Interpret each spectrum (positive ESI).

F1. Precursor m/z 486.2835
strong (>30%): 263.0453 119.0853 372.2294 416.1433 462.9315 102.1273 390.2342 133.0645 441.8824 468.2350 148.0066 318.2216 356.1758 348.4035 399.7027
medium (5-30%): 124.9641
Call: Fragments with one fitting formula: 119.0853 C9H11+, 102.1273 C6H16N+. No formula scored well. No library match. Eluted at 515 s.

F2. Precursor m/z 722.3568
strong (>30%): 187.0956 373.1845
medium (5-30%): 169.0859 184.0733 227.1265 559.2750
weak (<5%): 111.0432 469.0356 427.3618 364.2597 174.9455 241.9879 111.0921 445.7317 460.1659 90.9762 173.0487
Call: C33H56NO16+; most likely C33H52O16 as [M+NH4]+. No structure assigned. Likely class: Carboxylic acids and derivatives. Eluted at 525 s.
Peak formulas, by exact mass: 111.0432: C6H7O2+; 169.0859: C9H13O3+; 187.0956: C9H15O4+; 227.1265: C12H19O4+; 373.1845: C18H29O8+

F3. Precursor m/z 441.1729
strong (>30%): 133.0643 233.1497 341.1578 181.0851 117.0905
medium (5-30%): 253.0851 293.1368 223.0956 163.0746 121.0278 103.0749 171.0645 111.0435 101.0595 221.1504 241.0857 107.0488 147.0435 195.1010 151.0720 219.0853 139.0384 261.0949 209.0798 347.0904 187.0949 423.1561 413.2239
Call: Tentative composition C21H29O10+. This scan alone may not settle the call. Eluted at 532 s.
Possible structures for C21H28O10 [M+H]+ (probability): Picrodendrin A, COC(CO)=C1CC2(OC1=O)C1OC1C1(O)C3C(=O)OC(C(OC)C21C)C3(O)C(C)C (0.27); other (0.73)
Peak formulas, by exact mass: 101.0595: C5H9O2+; 103.0749: C5H11O2+; 107.0488: C7H7O+; 111.0435: C6H7O2+; 117.0905: C6H13O2+; 121.0278: C7H5O2+; 133.0643: C9H9O+; 139.0384: C7H7O3+; 147.0435: C9H7O2+; 163.0746: C10H11O2+; 171.0645: C8H11O4+; 181.0851: C10H13O3+; 187.0949: C9H15O4+; 195.1010: C11H15O3+; 209.0798: C11H13O4+; 219.0853: C9H15O6+; 223.0956: C12H15O4+; 241.0857: C15H13O3+; 261.0949: C11H17O7+; 293.1368: C16H21O5+; 341.1578: C17H25O7+

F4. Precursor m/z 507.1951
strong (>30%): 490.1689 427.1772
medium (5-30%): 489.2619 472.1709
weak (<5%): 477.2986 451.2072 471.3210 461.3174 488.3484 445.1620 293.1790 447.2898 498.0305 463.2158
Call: Neutral losses: NH3 to 490.1689. No formula scored well. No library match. Eluted at 538 s.

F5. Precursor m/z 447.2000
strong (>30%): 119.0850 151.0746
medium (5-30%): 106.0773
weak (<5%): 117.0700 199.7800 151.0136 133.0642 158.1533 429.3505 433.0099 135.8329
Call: C24H31O8+; most likely C24H30O8 as [M+H]+. No structure assigned. Eluted at 521 s.
Possible structures for C24H30O8 [M+H]+ (probability): COc1ccc(C2OC3COC(c4ccc(C)c(C)c4)OC3C(C(O)CO)O2)cc1OC (0.12); COc1ccc(C2OCC3OC(c4ccc(C)c(C)c4)OC(C(O)CO)C3O2)cc1OC (0.09); other (0.79)
Peak formulas, by exact mass: 106.0773: C8H10+•; 117.0700: C9H9+; 119.0850: C9H11+; 151.0746: C9H11O2+

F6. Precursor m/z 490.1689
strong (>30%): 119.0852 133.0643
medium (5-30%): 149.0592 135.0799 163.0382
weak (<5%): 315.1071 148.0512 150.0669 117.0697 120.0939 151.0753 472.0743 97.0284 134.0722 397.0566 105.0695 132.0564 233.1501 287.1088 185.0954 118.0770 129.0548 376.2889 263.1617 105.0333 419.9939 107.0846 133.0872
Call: Formula candidates: C24H28NO10+, score 0.87. Under C24H28NO10+: main product ions: 315.1071 C14H19O8+, 163.0382 C9H7O3+, 149.0592 C9H9O2+, 135.0799 C9H11O+, 133.0643 C9H9O+, 119.0852 C9H11+. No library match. Eluted at 516 s.

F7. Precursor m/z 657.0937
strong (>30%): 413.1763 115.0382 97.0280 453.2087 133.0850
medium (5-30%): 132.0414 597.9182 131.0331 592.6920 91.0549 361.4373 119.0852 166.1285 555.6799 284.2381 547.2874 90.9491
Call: Fragments with one fitting formula: 119.0852 C9H11+, 115.0382 C5H7O3+, 97.0280 C5H5O2+. No formula scored well. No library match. Eluted at 542 s.

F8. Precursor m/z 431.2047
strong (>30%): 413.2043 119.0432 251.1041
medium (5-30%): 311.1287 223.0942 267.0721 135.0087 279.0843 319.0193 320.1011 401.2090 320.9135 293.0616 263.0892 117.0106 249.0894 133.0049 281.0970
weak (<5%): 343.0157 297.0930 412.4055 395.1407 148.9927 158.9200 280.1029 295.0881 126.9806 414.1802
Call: Composition C24H31O7+; not identified further. This scan alone may not settle the call. Some main peaks are unassigned, so the spectrum may be mixed. Eluted at 530 s.

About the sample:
Organism: Homo sapiens
Mass spectrometer: LTQ Orbitrap Velos
Preparation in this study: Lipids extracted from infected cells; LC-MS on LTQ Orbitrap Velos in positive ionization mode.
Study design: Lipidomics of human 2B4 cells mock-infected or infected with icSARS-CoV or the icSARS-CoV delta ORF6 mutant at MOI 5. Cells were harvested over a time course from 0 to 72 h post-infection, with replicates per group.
Dose: MOI 5
Strain: 2B4
Time: 24 h post-infection
Material: cells
Treatment: mock infection
Method: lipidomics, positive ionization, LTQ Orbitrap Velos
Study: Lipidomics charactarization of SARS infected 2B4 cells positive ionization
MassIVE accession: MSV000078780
